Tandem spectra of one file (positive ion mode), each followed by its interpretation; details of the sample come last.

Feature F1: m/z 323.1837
(80.9478,4);
(81.0699,5) (C6H9+);
(85.0648,3) (C5H9O+);
(93.0698,5) (C7H9+);
(95.0857,8) (C7H11+);
(105.0696,4) (C8H9+);
(107.0853,5) (C8H11+);
(109.1011,4) (C8H13+);
(113.0962,7) (C7H13O+);
(119.0852,5) (C9H11+);
(121.1012,14) (C9H13+);
(123.1168,3) (C9H15+);
(133.1011,4) (C10H13+ (loss of C6H15NaO5));
(135.0802,3) (C9H11O+ (loss of C7H17NaO4));
(135.1165,5) (C10H15+ (loss of C6H13NaO5));
(157.1010,4) (C12H13+ (loss of C4H15NaO5));
(241.1950,3);
(259.2050,6);
(277.2154,7);
(287.2000,5);
(305.2101,5);
(323.1823,100) (C16H28NaO5+ precursor)
Tentative composition C16H28NaO5+. Another ion of the same compound would help confirm this. (p = 0.59). RT 560 s.

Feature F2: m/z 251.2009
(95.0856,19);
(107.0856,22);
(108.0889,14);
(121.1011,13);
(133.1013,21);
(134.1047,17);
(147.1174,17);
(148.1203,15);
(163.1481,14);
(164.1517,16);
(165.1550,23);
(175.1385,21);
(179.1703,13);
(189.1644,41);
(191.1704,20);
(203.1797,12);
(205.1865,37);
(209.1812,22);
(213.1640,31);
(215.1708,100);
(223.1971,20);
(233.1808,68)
Low-mass fragments fit 163.1481 C12H19+, 147.1174 C11H15+, 133.1013 C10H13+, 121.1011 C9H13+, 107.0856 C8H11+, 95.0856 C7H11+. RT 599 s.

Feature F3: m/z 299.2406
(77.0059,5) (C2H5OS+);
(81.0701,11) (C6H9+);
(83.0857,10) (C6H11+);
(91.0214,4) (C3H7OS+);
(95.0857,12) (C7H11+);
(97.1013,12) (C7H13+);
(105.0370,2) (C4H9OS+ (loss of C14H26));
(107.0858,2) (C8H11+ (loss of C10H24OS));
(109.1014,13) (C8H13+ (loss of C10H22OS));
(111.1169,6) (C8H15+ (loss of C10H20OS));
(119.0529,2) (C5H11OS+ (loss of C13H24));
(123.1170,8) (C9H15+ (loss of C9H20OS));
(133.0680,2) (C6H13OS+ (loss of C12H22));
(137.1326,6) (C10H17+ (loss of C8H18OS));
(147.0838,3) (C7H15OS+ (loss of C11H20));
(151.1485,3) (C11H19+ (loss of C7H16OS));
(161.0999,3) (C8H17OS+ (loss of C10H18));
(175.1139,2);
(239.1793,2);
(249.2577,3) (C18H33+ (loss of H2OS));
(281.1897,2);
(299.2410,100) (C18H35OS+ precursor)
C18H35OS+; most likely C18H34OS as [M+H]+. No structure assigned. (p = 0.90). RT 662 s.

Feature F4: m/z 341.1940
(81.0702,4) (C6H9+);
(91.0544,3) (C7H7+);
(93.0698,4) (C7H9+);
(95.0493,3) (C6H7O+);
(95.0857,8) (C7H11+);
(107.0856,5) (C8H11+);
(109.1013,3) (C8H13+);
(111.0807,4) (C7H11O+);
(121.1015,4) (C9H13+);
(123.0801,3) (C8H11O+);
(125.0962,3) (C8H13O+);
(127.0367,18) (C4H8NaO3+);
(129.1275,3) (C8H17O+);
(159.1159,3);
(210.1209,4);
(237.1463,10) (C12H22NaO3+ (loss of C4H8O3));
(251.1620,5) (C13H24NaO3+ (loss of C3H6O3));
(288.2053,9);
(305.1751,3);
(306.1812,4);
(306.2148,16);
(341.1942,100) (C16H30NaO6+ precursor)
C16H30NaO6+; most likely C16H30O6 as [M+Na]+. No structure assigned. Another ion of the same compound would help confirm this. (p = 0.80). RT 500 s.

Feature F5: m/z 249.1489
(95.0855,21) (C7H11+ (loss of C8H10O3));
(107.0854,15) (C8H11+ (loss of C7H10O3));
(119.0856,33) (C9H11+ (loss of C6H10O3));
(121.1012,16) (C9H13+ (loss of C6H8O3));
(127.1118,47) (C8H15O+ (loss of C7H6O2));
(133.1013,31) (C10H13+ (loss of C5H8O3));
(147.0806,17) (C10H11O+ (loss of C5H10O2));
(147.1169,25) (C11H15+ (loss of C4H6O3));
(151.0755,21) (C9H11O2+ (loss of C6H10O));
(155.1066,30) (C9H15O2+ (loss of C6H6O));
(161.1326,17) (C12H17+ (loss of C3H4O3));
(163.0751,14) (C10H11O2+ (loss of C5H10O));
(163.1484,14) (C12H19+ (loss of C3H2O3));
(173.1325,37) (C13H17+ (loss of C2H4O3));
(189.1276,16) (C13H17O+ (loss of C2H4O2));
(189.1639,39);
(203.1793,19);
(207.1745,32);
(213.1639,19);
(231.1395,22);
(231.1744,100);
(249.1506,36) (C15H21O3+ precursor)
C15H21O3+; most likely C15H20O3 as [M+H]+. No structure assigned. (p = 0.86). RT 501 s.

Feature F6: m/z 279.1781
(81.0701,4) (C6H9+ (loss of C11H18OS));
(93.0701,3) (C7H9+ (loss of C10H18OS));
(95.0856,5) (C7H11+ (loss of C10H16OS));
(107.0858,5) (C8H11+ (loss of C9H16OS));
(109.1014,9) (C8H13+ (loss of C9H14OS));
(119.0855,3) (C9H11+ (loss of C8H16OS));
(121.1014,4) (C9H13+ (loss of C8H14OS));
(123.1168,2) (C9H15+ (loss of C8H12OS));
(125.0965,2) (C8H13O+ (loss of C9H14S));
(133.1012,4) (C10H13+ (loss of C7H14OS));
(135.0265,3) (C8H7S+ (loss of C9H20O));
(135.1169,3) (C10H15+ (loss of C7H12OS));
(149.0238,9);
(149.0421,12) (C9H9S+ (loss of C8H18O));
(151.1118,2) (C10H15O+ (loss of C7H12S));
(163.0578,16) (C10H11S+ (loss of C7H16O));
(177.0735,23) (C11H13S+ (loss of C6H14O));
(191.0891,8) (C12H15S+ (loss of C5H12O));
(205.1042,3) (C13H17S+ (loss of C4H10O));
(217.1956,6) (C16H25+ (loss of CH2OS));
(261.2224,3);
(279.1776,100) (C17H27OS+ precursor)
Tentative composition C17H27OS+. (p = 0.81). RT 629 s.

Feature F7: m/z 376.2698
(81.0703,12) (C6H9+);
(83.0858,23) (C6H11+);
(85.0651,10) (C5H9O+);
(93.0702,21) (C7H9+);
(95.0858,14) (C7H11+);
(97.0651,17) (C6H9O+);
(107.0855,36) (C8H11+);
(109.0647,10) (C7H9O+);
(111.0807,25) (C7H11O+);
(119.0855,10) (C9H11+);
(121.1016,11) (C9H13+);
(125.0961,35) (C8H13O+);
(129.0911,23) (C7H13O2+);
(133.1015,26) (C10H13+);
(143.1066,32) (C8H15O2+);
(153.0911,100) (C9H13O2+);
(155.1069,10) (C9H15O2+);
(167.1069,22) (C10H15O2+);
(257.2116,14) (C15H29O3+ (loss of C4H9NO3));
(358.2047,13);
(359.1851,12);
(376.2653,36)
C19H38NO6+; most likely C19H34O6 as [M+NH4]+. No structure assigned. (p = 0.84). RT 533 s.

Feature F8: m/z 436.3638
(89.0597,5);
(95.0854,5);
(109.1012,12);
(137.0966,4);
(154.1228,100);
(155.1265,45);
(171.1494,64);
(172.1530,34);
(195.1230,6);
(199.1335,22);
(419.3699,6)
Low-mass fragments fit 171.1494 C9H19N2O+, 154.1228 C9H16NO+, 109.1012 C8H13+, 89.0597 C4H9O2+. RT 682 s.

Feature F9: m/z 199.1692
(81.0701,93) (C6H9+ (loss of C6H14O2));
(83.0858,25) (C6H11+ (loss of C6H12O2));
(85.0647,28) (C5H9O+ (loss of C7H14O));
(93.0700,38) (C7H9+ (loss of C5H14O2));
(95.0856,44) (C7H11+ (loss of C5H12O2));
(97.1013,13) (C7H13+ (loss of C5H10O2));
(99.0805,18) (C6H11O+ (loss of C6H12O));
(107.0855,52) (C8H11+ (loss of C4H12O2));
(109.1012,59) (C8H13+ (loss of C4H10O2));
(117.1107,16);
(121.1011,51) (C9H13+ (loss of C3H10O2));
(123.1169,42) (C9H15+ (loss of C3H8O2));
(125.0031,12);
(135.1170,21) (C10H15+ (loss of C2H8O2));
(137.1328,13) (C10H17+ (loss of C2H6O2));
(141.1388,28);
(158.0026,15);
(158.1542,35);
(163.1484,61) (C12H19+ (loss of 2 H2O));
(170.1781,49);
(181.1590,18) (C12H21O+ (loss of H2O));
(199.1694,100) (C12H23O2+ precursor)
C12H23O2+; most likely C12H22O2 as [M+H]+. No structure assigned. (p = 0.80). RT 541 s.

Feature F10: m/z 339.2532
(81.0702,27) (C6H9+);
(83.0859,24) (C6H11+);
(93.0699,24) (C7H9+);
(95.0857,58) (C7H11+);
(99.0808,24) (C6H11O+);
(107.0859,36) (C8H11+);
(109.1016,25) (C8H13+);
(113.0709,100);
(119.0858,29) (C9H11+);
(121.1010,30) (C9H13+);
(123.1171,28) (C9H15+);
(133.1015,24) (C10H13+);
(135.0806,26) (C9H11O+);
(153.0913,52) (C9H13O2+ (loss of C11H22O2));
(157.1013,26) (C12H13+ (loss of C8H22O4));
(195.0810,26);
(211.0753,32);
(279.1730,26);
(297.2230,24);
(298.2283,43);
(321.2204,30);
(321.2816,30)
Composition C20H35O4+; not identified further. (p = 0.97). RT 659 s.

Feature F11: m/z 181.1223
(79.0545,41) (C6H7+ (loss of C5H10O2));
(85.0286,34) (C4H5O2+ (loss of C7H12));
(91.0543,11) (C7H7+ (loss of C4H10O2));
(93.0700,18) (C7H9+ (loss of C4H8O2));
(95.0492,6) (C6H7O+ (loss of C5H10O));
(95.0857,9) (C7H11+ (loss of C4H6O2));
(97.1012,12) (C7H13+ (loss of C4H4O2));
(105.0336,65);
(105.0698,6) (C8H9+ (loss of C3H8O2));
(107.0856,38) (C8H11+ (loss of C3H6O2));
(111.0807,8) (C7H11O+ (loss of C4H6O));
(111.9680,6);
(121.1012,30) (C9H13+ (loss of C2H4O2));
(123.0441,59) (C7H7O2+ (loss of C4H10));
(123.0805,22) (C8H11O+ (loss of C3H6O));
(131.0856,55) (C10H11+ (loss of CH6O2));
(135.1168,37) (C10H15+ (loss of CH2O2));
(139.0755,7) (C8H11O2+ (loss of C3H6));
(145.1013,13) (C11H13+ (loss of 2 H2O));
(149.0963,50) (C10H13O+ (loss of CH4O));
(163.1119,40) (C11H15O+ (loss of H2O));
(181.1223,100) (C11H17O2+ precursor)
C11H17O2+; most likely C11H16O2 as [M+H]+. No structure assigned. (p = 0.74). RT 459 s.

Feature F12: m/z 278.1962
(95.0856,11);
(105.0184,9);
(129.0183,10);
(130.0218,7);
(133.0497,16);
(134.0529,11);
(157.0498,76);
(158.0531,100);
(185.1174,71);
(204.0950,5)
C13H28NO5+; most likely C13H24O5 as [M+NH4]+. No structure assigned. Some main peaks are unassigned, so the spectrum may be mixed. RT 420 s.

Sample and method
Source given for the study: environmental samples
Instrument: Q Exactive
Run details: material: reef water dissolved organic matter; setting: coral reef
Title: Moorea2021 Diel PearlJam Recharge
Tags: Coral reefs, DOM
